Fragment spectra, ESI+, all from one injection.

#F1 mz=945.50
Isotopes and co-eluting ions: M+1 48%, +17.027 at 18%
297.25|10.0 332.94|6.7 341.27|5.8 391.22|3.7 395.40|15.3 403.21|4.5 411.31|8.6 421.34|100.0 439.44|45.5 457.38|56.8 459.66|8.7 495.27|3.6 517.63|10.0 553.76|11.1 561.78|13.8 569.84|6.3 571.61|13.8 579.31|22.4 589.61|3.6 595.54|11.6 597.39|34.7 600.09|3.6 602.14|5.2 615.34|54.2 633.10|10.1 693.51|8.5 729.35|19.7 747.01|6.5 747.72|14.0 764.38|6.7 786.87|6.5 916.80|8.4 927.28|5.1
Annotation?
Tentative composition C47H77O19+. Retention time: 58.5 min. Collision energy 35.

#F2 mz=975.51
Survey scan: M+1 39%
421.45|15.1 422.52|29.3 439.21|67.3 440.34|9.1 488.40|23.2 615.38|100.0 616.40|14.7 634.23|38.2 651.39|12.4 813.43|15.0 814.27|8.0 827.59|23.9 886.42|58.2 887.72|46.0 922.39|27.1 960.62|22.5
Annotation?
Tentative composition C48H79O20+. Retention time: 59.6 min. Collision energy 35.

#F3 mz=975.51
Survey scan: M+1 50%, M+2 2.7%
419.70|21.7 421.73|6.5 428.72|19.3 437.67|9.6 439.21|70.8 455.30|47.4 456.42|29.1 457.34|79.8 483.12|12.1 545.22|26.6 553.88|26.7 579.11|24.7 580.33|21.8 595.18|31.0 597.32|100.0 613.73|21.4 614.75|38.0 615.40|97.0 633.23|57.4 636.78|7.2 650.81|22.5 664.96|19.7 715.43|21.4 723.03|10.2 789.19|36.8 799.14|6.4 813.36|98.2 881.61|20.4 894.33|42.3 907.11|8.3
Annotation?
Tentative composition C48H79O20+. Retention time: 60.3 min. Collision energy 35.

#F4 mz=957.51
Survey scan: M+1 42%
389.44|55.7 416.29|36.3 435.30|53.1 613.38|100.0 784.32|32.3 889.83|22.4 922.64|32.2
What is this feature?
Tentative composition C48H77O19+. Retention time: 61.4 min. Collision energy 35.

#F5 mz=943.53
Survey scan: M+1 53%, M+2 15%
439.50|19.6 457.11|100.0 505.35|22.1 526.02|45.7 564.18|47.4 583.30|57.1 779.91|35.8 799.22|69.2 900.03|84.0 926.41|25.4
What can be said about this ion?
Tentative composition C48H79O18+. Retention time: 65.1 min. Collision energy 35.

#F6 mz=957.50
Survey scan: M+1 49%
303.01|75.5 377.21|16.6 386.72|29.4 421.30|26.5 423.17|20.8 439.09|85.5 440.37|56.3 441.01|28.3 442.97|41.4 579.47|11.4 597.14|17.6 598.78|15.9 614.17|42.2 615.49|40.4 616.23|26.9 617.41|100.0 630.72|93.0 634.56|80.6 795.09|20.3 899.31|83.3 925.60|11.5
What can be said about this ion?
Tentative composition C48H77O19+. Retention time: 67.3 min. Collision energy 35.

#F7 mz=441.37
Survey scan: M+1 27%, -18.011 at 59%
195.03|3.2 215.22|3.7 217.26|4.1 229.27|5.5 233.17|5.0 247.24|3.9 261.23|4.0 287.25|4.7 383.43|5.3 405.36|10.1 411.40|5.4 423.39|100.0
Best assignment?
Tentative composition C30H49O2+. This scan alone may not settle the call. Retention time: 67.6 min. Collision energy 35.

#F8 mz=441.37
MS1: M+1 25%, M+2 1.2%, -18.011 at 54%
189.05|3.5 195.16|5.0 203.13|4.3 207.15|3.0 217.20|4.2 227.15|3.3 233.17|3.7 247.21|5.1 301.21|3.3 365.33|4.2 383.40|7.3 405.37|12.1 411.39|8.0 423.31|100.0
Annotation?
Tentative composition C30H49O2+. This scan alone may not settle the call. Retention time: 67.6 min. Collision energy 35.

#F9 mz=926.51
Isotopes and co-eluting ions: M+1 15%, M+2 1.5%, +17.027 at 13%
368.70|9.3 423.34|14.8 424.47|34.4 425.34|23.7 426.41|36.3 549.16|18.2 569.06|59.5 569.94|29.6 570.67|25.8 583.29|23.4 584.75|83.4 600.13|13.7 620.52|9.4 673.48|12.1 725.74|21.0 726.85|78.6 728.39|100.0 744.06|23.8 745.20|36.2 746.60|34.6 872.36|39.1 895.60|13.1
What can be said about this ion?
Tentative composition C47H76NO17+. Retention time: 73.8 min. Collision energy 35.

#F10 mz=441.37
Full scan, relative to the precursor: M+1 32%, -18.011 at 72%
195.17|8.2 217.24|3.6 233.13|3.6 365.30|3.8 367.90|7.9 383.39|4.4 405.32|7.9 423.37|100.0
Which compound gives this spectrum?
Tentative composition C30H49O2+. Retention time: 76.4 min. Collision energy 35.

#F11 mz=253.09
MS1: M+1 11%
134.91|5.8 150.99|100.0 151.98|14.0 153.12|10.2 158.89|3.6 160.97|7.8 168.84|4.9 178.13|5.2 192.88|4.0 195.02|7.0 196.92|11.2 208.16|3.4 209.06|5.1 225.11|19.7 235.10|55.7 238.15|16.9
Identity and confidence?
Tentative composition C16H13O3+. This scan alone may not settle the call. Retention time: 77.1 min. Collision energy 35.

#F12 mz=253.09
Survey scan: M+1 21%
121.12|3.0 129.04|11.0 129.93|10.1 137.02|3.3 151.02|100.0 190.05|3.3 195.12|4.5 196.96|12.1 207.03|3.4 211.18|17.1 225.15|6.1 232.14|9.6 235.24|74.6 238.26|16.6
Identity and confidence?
Tentative composition C16H13O3+. This scan alone may not settle the call. Retention time: 77.1 min. Collision energy 35.

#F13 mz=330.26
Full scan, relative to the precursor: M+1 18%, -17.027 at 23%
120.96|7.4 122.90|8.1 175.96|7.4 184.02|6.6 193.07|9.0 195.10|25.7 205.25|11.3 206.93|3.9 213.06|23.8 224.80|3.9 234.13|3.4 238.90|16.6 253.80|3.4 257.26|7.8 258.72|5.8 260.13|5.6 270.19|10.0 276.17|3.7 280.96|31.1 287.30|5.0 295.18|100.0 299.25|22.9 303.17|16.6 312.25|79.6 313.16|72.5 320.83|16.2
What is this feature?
Tentative composition C18H36NO4+. Retention time: 77.8 min. Collision energy 35.

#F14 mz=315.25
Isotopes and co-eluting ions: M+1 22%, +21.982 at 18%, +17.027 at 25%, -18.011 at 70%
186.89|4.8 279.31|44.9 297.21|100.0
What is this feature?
Tentative composition C18H35O4+. This scan alone may not settle the call. Retention time: 77.8 min. Collision energy 35.

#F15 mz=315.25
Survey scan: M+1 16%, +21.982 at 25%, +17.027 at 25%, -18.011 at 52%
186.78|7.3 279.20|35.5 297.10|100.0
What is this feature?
Tentative composition C18H35O4+. This scan alone may not settle the call. Retention time: 77.8 min. Collision energy 35.

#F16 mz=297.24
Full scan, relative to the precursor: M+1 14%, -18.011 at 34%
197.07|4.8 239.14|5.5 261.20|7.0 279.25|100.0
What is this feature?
Tentative composition C18H33O3+. This ion alone may not settle the call. Retention time: 77.9 min. Collision energy 35.

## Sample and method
Listed for the study as a whole: food metagenome, blank sample
Mass spectrometer: LTQ-FT (Thermo Fisher Scientific)
This injection: food: Tofu; organism: food metagenome
Project: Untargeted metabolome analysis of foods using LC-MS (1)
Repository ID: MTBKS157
